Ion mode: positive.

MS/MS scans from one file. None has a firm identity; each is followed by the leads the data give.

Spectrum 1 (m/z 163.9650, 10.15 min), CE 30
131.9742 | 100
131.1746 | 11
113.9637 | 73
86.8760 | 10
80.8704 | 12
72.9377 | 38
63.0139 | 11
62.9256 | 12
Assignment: Likely inorganic or metal-containing ion.

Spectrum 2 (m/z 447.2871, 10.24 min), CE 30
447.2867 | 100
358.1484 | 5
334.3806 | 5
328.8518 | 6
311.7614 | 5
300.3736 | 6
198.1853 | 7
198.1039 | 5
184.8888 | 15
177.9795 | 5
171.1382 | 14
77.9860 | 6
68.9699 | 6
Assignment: Best ion formula, uncertain: C28H40NaO3+. This ion alone may not settle the call.

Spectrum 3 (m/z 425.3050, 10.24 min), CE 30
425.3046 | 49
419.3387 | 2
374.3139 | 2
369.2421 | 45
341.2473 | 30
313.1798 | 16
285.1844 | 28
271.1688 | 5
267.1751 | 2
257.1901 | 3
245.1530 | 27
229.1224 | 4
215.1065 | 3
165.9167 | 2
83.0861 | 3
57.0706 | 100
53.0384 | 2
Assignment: The ion is C28H41O3+.

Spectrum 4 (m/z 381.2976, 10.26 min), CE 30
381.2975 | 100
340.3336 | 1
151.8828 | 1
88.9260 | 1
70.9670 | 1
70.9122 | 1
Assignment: The ion is C21H42NaO4+. This ion alone may not settle the call.

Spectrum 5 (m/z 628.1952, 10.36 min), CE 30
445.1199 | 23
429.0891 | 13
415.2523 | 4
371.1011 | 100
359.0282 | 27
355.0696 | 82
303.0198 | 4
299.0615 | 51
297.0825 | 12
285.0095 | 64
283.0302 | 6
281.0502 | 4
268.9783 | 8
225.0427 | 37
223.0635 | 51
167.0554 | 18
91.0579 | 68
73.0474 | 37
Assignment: Likely siloxane background ion.

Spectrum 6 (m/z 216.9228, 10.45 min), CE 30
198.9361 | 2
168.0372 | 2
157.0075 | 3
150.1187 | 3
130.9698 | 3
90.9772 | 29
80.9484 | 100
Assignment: Likely inorganic or metal-containing ion.

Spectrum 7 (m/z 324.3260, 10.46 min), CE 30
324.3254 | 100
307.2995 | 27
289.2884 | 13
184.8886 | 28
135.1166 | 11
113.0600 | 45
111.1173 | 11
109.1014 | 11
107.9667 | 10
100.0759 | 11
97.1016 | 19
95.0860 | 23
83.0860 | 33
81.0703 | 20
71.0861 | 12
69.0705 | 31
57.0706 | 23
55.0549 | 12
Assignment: Neutral losses: NH3 to 307.2995. The ion is C21H42NO+.

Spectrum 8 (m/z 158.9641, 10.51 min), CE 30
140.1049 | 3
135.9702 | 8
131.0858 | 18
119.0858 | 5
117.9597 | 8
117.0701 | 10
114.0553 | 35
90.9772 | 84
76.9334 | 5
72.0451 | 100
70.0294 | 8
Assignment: Unknown.

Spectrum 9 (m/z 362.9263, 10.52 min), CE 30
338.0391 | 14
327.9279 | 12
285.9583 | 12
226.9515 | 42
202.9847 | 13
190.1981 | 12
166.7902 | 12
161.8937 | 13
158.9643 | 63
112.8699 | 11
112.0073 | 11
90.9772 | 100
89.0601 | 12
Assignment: Likely inorganic or metal-containing ion.

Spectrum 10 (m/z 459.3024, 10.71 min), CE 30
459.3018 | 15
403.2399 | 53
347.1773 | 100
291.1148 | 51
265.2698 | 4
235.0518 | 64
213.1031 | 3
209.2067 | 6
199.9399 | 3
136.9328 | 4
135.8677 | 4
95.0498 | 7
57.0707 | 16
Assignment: Neutral losses: C4H8 to 403.2399. Likely formula C28H43O3P ([M+H]+, ion C28H44O3P+). Class: Benzene and substituted derivatives.
Possible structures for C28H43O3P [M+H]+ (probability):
- bis(2,4-ditert-butylphenyl) hydrogen phosphite, CC(C)(C)c1ccc(OP(O)Oc2ccc(C(C)(C)C)cc2C(C)(C)C)c(C(C)(C)C)c1 49%
- bis(3,5-ditert-butylphenyl) hydrogen phosphite, CC(C)(C)c1cc(OP(O)Oc2cc(C(C)(C)C)cc(C(C)(C)C)c2)cc(C(C)(C)C)c1 3%
- bis(3,4-ditert-butylphenyl) hydrogen phosphite, CC(C)(C)c1ccc(OP(O)Oc2ccc(C(C)(C)C)c(C(C)(C)C)c2)cc1C(C)(C)C 3%
- something else 45%

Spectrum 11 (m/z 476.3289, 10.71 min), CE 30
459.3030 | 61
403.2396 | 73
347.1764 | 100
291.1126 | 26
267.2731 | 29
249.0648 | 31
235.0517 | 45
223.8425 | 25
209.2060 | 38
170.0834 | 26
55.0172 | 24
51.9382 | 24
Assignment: Neutral losses: NH3 to 459.3030. The ion is C28H47NO3P+. This ion alone may not settle the call.

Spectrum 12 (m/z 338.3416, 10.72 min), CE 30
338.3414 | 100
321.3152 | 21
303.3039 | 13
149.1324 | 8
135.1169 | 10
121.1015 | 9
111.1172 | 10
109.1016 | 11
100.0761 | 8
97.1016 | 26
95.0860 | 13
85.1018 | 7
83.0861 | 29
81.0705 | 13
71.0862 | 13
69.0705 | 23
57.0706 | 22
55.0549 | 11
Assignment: Neutral losses: NH3 to 321.3152. A weak lead: FA 22:1 amide, C22H43NO, [M+H]+.

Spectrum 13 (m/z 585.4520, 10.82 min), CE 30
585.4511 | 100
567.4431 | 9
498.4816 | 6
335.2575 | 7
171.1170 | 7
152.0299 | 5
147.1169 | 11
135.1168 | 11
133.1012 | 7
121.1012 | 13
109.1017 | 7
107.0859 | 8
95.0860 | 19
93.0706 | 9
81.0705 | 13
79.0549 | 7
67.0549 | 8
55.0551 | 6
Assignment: Neutral losses: H2O to 567.4431. Best ion formula, uncertain: C37H61O5+.

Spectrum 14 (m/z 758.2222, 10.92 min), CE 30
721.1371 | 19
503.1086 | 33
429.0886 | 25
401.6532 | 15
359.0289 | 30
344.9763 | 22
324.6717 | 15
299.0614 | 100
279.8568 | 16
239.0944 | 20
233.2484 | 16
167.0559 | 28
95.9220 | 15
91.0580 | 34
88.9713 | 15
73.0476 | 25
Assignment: Likely siloxane background ion.

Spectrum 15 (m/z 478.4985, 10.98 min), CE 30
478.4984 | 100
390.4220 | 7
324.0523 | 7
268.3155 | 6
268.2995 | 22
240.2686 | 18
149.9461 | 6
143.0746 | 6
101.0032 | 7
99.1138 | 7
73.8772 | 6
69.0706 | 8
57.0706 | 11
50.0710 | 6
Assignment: Best ion formula, uncertain: C32H64NO+.
